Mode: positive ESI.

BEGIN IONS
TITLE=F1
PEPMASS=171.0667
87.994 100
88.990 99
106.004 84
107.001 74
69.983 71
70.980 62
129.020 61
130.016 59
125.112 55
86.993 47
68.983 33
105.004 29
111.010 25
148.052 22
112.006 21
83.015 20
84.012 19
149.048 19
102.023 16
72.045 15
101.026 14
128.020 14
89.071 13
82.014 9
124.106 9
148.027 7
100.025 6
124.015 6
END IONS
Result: Neutral losses: C3H6 to 129.020. No confident formula. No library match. Retention time: 6.0 min. Collision energy 40.

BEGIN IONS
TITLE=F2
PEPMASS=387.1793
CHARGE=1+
105.070 100 C8H9+
106.073 6
79.055 3
END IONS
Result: Tentatively Cc1ccc(C2OC3COC(c4ccc(C)cc4)OC3C(C(O)CO)O2)cc1 (C22H26O6, [M+H]+). Confidence 0.59. Retention time: 6.1 min. Collision energy 40.
Candidates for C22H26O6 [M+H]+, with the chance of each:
  59% Cc1ccc(C2OC3COC(c4ccc(C)cc4)OC3C(C(O)CO)O2)cc1
  41% something else

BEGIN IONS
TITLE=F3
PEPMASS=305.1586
91.054 100 C7H7+
58.066 32
129.018 32 C5H5O4+
212.237 30
305.160 25 C14H25O7+ (precursor)
139.003 18
185.081 15 C9H13O4+
157.012 15 C6H5O5+
92.057 9
111.008 5 C5H3O3+
181.035 5 C5H9O7+
213.240 5
68.998 4 C3HO2+
57.070 4
END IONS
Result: Best ion formula, uncertain: C14H25O7+. Another ion of the same compound would help confirm this. Confidence 0.69. Retention time: 6.1 min. Collision energy 40.

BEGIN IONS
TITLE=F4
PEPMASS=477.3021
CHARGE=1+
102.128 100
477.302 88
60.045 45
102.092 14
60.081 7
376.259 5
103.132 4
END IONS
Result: Composition C22H46NaO9+; not identified further. Another ion of the same compound would help confirm this. Much of the strong signal is not assigned to this ion. The spectrum may be mixed. Retention time: 6.1 min. Collision energy 40.

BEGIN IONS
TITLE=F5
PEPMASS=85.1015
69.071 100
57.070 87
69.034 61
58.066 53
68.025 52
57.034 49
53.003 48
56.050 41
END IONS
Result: Best ion formula, uncertain: C6H13+. The spectrum may be mixed. Retention time: 6.1 min. Collision energy 40.

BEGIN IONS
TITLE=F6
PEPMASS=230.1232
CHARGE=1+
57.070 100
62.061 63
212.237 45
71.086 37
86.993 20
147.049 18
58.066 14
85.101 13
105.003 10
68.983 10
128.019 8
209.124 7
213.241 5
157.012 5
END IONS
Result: Low-mass fragments fit 71.086 C5H11+, 62.061 C2H8NO+, 58.066 C3H8N+, 57.070 C4H9+. No confident formula. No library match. The spectrum may be mixed. Retention time: 6.1 min. Collision energy 40.

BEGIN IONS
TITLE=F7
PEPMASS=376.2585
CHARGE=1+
376.258 100 C21H34N3O3+ (precursor)
57.070 26 C4H9+ from *C(C)(C)C
302.185 16
209.128 10 C11H17N2O2+
293.185 8 C16H25N2O3+
292.201 8
275.174 6
218.128 4
125.071 3 C6H9N2O+
126.055 3 C6H8NO2+
303.188 2
219.111 2
208.144 2 C11H18N3O+
191.117 1 C11H15N2O+
358.248 1 C21H32N3O2+
294.188 1
210.117 1
276.178 1
260.151 1
END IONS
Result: [M+H]+ of C21H33N3O3, probably CC(C)(C)C(=O)Nc1cc(NC(=O)C(C)(C)C)cc(NC(=O)C(C)(C)C)c1. Likely class: Benzene and substituted derivatives. Confidence 0.75. Retention time: 6.1 min. Collision energy 40.
Candidates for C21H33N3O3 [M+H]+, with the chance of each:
  75% CC(C)(C)C(=O)Nc1cc(NC(=O)C(C)(C)C)cc(NC(=O)C(C)(C)C)c1
  25% something else

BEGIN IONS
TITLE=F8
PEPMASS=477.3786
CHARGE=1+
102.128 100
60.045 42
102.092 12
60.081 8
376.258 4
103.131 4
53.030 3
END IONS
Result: Tentative formulas, best first: C27H49N4O3+ (64% of fragment height). Top candidate: [M+H]+ of C27H48N4O3. Under C27H49N4O3+: assigned ions: 102.128 C6H16N+, 60.081 C3H10N+, 60.045 C2H6NO+. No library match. The spectrum may be mixed. Retention time: 6.1 min. Collision energy 40.

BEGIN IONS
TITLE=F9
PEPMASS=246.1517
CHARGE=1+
246.151 100 C12H24NO2S+ (precursor)
229.125 49
142.159 35 C9H20N+
81.070 22 C6H9+
58.995 22 C2H3S+
69.070 18 C5H9+
200.146 17 C11H22NS+
87.027 17 C4H7S+
67.055 16 C5H7+
55.055 15 C4H7+
86.990 11 C3H3OS+
83.086 9 C6H11+
76.022 9 C2H6NS+
57.070 8 C4H9+
200.922 7
101.042 7 C5H9S+
93.070 7 C7H9+
223.938 6
116.053 6 C5H10NS+
105.001 6 C3H5O2S+
230.127 5
121.065 5 C8H9O+
95.086 4 C7H11+
181.035 4
79.054 4 C6H7+
128.019 3
121.101 3 C9H13+
123.117 3 C9H15+
END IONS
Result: Composition C12H24NO2S+; not identified further. Confidence 1.00. Retention time: 6.1 min. Collision energy 40.

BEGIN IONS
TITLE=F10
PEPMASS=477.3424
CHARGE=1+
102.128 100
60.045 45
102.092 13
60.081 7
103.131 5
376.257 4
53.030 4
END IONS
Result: Low-mass fragments fit 102.128 C6H16N+, 60.081 C3H10N+, 60.045 C2H6NO+. Tentative formulas, best first: C26H45N4O4+ (61% of fragment height). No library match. The spectrum may be mixed. Retention time: 6.1 min. Collision energy 40.

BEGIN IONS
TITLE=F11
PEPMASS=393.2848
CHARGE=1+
376.259 100 C21H34N3O3+
377.261 18
57.070 17 C4H9+
302.185 7
275.175 6 C16H23N2O2+
209.126 5
293.188 5
292.199 4
END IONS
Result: Tentatively CC(C)(C)C(=O)Nc1cc(NC(=O)C(C)(C)C)cc(NC(=O)C(C)(C)C)c1 (C21H33N3O3, [M+NH4]+). Likely class: Benzene and substituted derivatives. Confidence 0.65. Retention time: 6.1 min. Collision energy 40.
Candidates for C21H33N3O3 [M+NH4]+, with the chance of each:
  65% CC(C)(C)C(=O)Nc1cc(NC(=O)C(C)(C)C)cc(NC(=O)C(C)(C)C)c1
  5% N-[3,5-bis(2-methylbutanoylamino)phenyl]-2-methylbutanamide, CCC(C)C(=O)Nc1cc(NC(=O)C(C)CC)cc(NC(=O)C(C)CC)c1
  30% something else

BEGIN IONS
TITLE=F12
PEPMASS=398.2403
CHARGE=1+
398.240 100 C21H33N3NaO3+ (precursor)
89.060 7
362.229 3
59.049 2 C3H7O+
147.101 2 C7H15O3+
344.217 2
119.085 1 C9H11+
90.063 1
309.204 1 C16H27N3O3+•
345.214 1
120.089 1
363.233 1
148.104 1
87.044 1 C4H7O2+
326.204 1
179.104 1 C9H16NaO2+
205.142 1
382.214 1
85.029 1 C4H5O2+
216.864 1
218.078 1 C10H13NNaO3+
158.049 1
END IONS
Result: Tentatively CC(C)(C)C(=O)Nc1cc(NC(=O)C(C)(C)C)cc(NC(=O)C(C)(C)C)c1 (C21H33N3O3, [M+Na]+). Another ion of the same compound would help confirm this. Confidence 0.61. Retention time: 6.1 min. Collision energy 40.

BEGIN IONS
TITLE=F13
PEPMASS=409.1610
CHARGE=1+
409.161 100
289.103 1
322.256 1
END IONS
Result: Composition C22H26NaO6+; not identified further. Another ion of the same compound would help confirm this. Retention time: 6.1 min. Collision energy 40.

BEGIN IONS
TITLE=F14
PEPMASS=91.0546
91.054 100 C7H7+ (precursor)
65.039 17 C5H5+
66.042 1
73.047 1
63.024 1
END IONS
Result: Best ion formula, uncertain: C7H7+. Confidence 0.85. Retention time: 6.1 min. Collision energy 40.

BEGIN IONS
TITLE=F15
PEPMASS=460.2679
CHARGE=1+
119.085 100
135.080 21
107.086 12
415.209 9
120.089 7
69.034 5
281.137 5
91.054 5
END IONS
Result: Low-mass fragments fit 135.080 C9H11O+, 119.085 C9H11+, 107.086 C8H11+, 69.034 C4H5O+. No confident formula. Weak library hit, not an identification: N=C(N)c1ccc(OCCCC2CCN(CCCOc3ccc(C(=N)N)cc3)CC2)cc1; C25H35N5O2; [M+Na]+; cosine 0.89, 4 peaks. Retention time: 6.1 min. Collision energy 40.

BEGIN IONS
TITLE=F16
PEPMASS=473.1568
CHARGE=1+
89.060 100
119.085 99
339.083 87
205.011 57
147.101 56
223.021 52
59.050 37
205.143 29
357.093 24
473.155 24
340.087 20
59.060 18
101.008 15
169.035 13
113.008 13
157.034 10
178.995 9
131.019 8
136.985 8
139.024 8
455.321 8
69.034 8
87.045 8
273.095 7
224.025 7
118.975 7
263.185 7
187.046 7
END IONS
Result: Low-mass fragments fit 147.101 C7H15O3+, 119.085 C9H11+, 89.060 C4H9O2+, 87.045 C4H7O2+, 69.034 C4H5O+, 59.060 C2H7N2+, 59.050 C3H7O+. Possible markers: 89.060 (polyethylene glycol unit). No confident formula. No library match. Retention time: 6.1 min. Collision energy 40.

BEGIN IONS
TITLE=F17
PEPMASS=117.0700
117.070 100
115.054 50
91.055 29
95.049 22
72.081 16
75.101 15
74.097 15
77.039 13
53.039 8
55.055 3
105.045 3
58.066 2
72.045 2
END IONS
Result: Composition C9H9+; not identified further. May be an in-source fragment. Retention time: 6.1 min. Collision energy 40.

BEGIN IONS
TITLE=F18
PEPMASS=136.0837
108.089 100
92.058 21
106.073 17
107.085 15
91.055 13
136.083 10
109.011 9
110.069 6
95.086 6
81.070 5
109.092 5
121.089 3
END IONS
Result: Composition C9H11O+; not identified further. What was isolated is the M+1 isotope of that ion. Retention time: 6.1 min. Collision energy 40.

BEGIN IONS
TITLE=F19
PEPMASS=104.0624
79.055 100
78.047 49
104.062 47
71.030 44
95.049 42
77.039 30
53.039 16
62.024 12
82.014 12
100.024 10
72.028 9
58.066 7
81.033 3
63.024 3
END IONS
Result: Low-mass fragments fit 77.039 C6H5+. No confident formula. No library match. The spectrum may be mixed. Retention time: 6.1 min. Collision energy 40.

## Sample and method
Sample origin: Homo sapiens
Acquired on: Thermo Orbitrap Exploris 120
Method: positive ion mode, C18
Material: whole blood
Run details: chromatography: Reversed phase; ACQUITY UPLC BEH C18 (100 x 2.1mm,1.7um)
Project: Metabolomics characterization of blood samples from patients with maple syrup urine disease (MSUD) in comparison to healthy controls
